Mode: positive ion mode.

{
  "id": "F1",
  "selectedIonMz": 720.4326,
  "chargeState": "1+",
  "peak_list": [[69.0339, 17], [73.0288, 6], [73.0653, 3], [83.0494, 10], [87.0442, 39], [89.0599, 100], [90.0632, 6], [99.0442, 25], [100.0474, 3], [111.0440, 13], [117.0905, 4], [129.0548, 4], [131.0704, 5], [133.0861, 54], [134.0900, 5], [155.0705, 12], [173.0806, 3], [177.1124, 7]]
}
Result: Candidate ion formulas, none certain: C39H62NO11+ 0.66. Under C39H62NO11+: peaks explained: 155.0705 C8H11O3+, 131.0704 C6H11O3+, 111.0440 C6H7O2+, 99.0442 C5H7O2+, 87.0442 C4H7O2+, 83.0494 C5H7O+, 73.0288 C3H5O2+, 69.0339 C4H5O+. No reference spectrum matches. RT 4.3 min.

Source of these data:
Sample origin: Mus musculus
Mass spectrometer: Q Exactive
Study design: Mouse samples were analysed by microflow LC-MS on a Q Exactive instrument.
Preparation in this study: Microflow LC on a Q Exactive.
This injection: method: microflow LC, Q Exactive
Title: 07192021 samples QE data
Repository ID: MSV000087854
